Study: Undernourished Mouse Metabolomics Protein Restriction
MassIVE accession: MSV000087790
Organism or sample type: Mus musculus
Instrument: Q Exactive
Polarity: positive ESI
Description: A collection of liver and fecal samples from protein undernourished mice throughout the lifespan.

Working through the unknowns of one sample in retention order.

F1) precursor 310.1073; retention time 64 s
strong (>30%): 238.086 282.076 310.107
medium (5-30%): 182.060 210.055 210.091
Best ion formula, uncertain: C18H16NO4+. (p = 0.58).
Peak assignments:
182.060: C12H8NO+
210.055: C13H8NO2+
210.091: C14H12NO+
238.086: C15H12NO2+ (C3H4O2 lost)
282.076: C16H12NO4+ (C2H4 lost)
310.107: C18H16NO4+ precursor

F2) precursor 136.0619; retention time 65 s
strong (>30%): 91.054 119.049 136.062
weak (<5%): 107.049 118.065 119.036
Composition C5H6N5+; not identified further.

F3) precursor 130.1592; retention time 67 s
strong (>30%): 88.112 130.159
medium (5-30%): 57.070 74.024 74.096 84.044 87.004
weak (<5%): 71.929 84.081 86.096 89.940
Best ion formula, uncertain: C8H20N+. (p = 0.78).
Peak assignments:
57.070: C4H9+ (C4H11N lost)
74.096: C4H12N+ (C4H8 lost)
86.096: C5H12N+ (C3H8 lost)
88.112: C5H14N+ (C3H6 lost)
130.159: C8H20N+ precursor

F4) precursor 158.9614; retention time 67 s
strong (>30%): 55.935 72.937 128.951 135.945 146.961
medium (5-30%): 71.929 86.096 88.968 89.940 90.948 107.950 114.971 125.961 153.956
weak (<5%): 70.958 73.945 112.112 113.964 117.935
Reads as inorganic or metal-containing ion. (p = 0.80)

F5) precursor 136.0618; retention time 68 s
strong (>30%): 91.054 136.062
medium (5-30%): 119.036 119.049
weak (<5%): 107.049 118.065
Composition C5H6N5+; not identified further.

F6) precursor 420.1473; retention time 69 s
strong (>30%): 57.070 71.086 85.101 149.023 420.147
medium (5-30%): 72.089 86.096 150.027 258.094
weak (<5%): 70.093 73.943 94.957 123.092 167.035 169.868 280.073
Tentatively COC1C(O)C(CO)OC(OC2C(O)C(CO)OC(O)C2NC(C)=O)C1O or a related isomer (C15H27NO11, [M+Na]+). Class: Organooxygen compounds. Another ion of the same compound would help confirm this. (p = 0.51).
Peak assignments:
57.070: C4H9+
71.086: C5H11+
85.101: C6H13+
86.096: C5H12N+
149.023: C8H5O3+
258.094: C9H17NNaO6+
420.147: C15H27NNaO11+ precursor

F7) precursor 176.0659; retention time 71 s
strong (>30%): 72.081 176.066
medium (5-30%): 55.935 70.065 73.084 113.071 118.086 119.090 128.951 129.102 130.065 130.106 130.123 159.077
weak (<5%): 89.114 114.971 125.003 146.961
Best ion formula, uncertain: C5H10N3O4+. Possibly formed in the source.

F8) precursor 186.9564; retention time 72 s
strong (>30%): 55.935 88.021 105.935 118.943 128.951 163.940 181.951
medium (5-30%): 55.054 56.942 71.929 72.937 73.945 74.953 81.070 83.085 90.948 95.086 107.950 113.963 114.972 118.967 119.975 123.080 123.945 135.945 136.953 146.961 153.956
Reads as inorganic or metal-containing ion. (p = 0.80)

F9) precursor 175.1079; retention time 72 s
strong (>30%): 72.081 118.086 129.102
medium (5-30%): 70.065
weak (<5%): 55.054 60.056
Likely Gly-Val, CC(C)C(NC(=O)CN)C(=O)O or a close isomer (C7H14N2O3, [M+H]+). Class: Carboxylic acids and derivatives. (p = 0.81).
Peak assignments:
70.065: C4H8N+
72.081: C4H10N+
118.086: C5H12NO2+ (C2H3NO lost)
129.102: C6H13N2O+ (CH2O2 lost)
Ranked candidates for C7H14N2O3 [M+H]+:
Gly-Val, CC(C)C(NC(=O)CN)C(=O)O 0.81
none of these 0.19

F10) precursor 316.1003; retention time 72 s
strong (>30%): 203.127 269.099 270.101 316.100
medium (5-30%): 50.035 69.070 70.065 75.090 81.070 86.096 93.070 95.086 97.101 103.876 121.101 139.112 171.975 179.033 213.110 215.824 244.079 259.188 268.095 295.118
Composition C11H19NNaO8+; not identified further. This scan alone may not settle the call. (p = 0.92).
Peak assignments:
69.070: C5H9+
70.065: C4H8N+
81.070: C6H9+
86.096: C5H12N+
93.070: C7H9+
95.086: C7H11+
97.101: C7H13+
121.101: C9H13+
139.112: C9H15O+
179.033: C9H7O4+
203.127: C10H19O4+
213.110: C9H18NaO4+
244.079: C8H15NNaO6+ (C3H4O2 lost)
316.100: C11H19NNaO8+ precursor

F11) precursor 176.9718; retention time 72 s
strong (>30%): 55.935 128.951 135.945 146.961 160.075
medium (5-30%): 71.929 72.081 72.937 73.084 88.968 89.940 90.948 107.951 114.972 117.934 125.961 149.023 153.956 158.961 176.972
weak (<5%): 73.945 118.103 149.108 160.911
Reads as inorganic or metal-containing ion. (p = 0.80)

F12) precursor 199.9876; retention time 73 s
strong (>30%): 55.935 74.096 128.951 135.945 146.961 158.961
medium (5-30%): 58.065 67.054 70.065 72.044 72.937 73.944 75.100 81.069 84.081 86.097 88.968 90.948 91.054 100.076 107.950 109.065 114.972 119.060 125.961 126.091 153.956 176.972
Reads as inorganic or metal-containing ion. (p = 0.80)

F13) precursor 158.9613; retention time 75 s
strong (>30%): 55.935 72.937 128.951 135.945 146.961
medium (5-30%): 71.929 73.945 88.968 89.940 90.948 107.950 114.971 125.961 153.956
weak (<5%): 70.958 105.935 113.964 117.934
Reads as inorganic or metal-containing ion. (p = 0.80)

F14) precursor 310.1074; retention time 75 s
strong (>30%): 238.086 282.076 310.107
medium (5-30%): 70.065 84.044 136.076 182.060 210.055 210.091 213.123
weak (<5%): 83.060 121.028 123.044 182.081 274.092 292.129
Tentative formulas, best first: C18H16NO4+ (77% of fragment height). If right, neutral C18H15NO4, [M+H]+. If C18H16NO4+: assigned ions: 282.076 C16H12NO4+, 238.086 C15H12NO2+, 210.091 C14H12NO+, 210.055 C13H8NO2+, 182.060 C12H8NO+, 136.076 C8H10NO+, 121.028 C7H5O2+, 84.044 C4H6NO+, 70.065 C4H8N+. Precursor loses C2H4 to 282.076.

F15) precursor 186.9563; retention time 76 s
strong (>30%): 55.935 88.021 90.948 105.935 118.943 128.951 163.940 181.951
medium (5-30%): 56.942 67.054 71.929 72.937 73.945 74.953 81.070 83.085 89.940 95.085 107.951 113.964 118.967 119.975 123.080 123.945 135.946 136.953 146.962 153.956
Reads as inorganic or metal-containing ion. (p = 0.80)

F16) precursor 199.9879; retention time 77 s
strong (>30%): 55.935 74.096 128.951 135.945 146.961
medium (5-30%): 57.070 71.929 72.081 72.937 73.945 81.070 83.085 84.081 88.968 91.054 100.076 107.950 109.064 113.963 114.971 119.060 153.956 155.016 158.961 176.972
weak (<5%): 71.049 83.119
Reads as inorganic or metal-containing ion. (p = 0.80)

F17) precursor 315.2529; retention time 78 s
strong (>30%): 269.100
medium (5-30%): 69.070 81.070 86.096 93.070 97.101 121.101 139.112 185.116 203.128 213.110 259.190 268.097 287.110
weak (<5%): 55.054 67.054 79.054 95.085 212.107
Composition C18H35O4+; not identified further. Some main peaks are unassigned, so the spectrum may be mixed.

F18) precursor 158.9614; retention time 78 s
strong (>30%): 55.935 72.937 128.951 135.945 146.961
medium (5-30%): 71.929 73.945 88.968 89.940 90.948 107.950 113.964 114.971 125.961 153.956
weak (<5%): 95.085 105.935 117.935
Reads as inorganic or metal-containing ion. (p = 0.80)

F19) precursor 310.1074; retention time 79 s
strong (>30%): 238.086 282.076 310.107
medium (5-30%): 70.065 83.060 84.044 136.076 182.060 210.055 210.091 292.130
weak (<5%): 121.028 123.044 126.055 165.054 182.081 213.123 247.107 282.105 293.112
Best ion formula, uncertain: C18H16NO4+. This scan alone may not settle the call. (p = 0.67).
Peak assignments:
70.065: C4H8N+
84.044: C4H6NO+
136.076: C8H10NO+
165.054: C9H9O3+
182.060: C12H8NO+
210.055: C13H8NO2+
210.091: C14H12NO+
238.086: C15H12NO2+ (C3H4O2 lost)
282.076: C16H12NO4+ (C2H4 lost)
310.107: C18H16NO4+ precursor
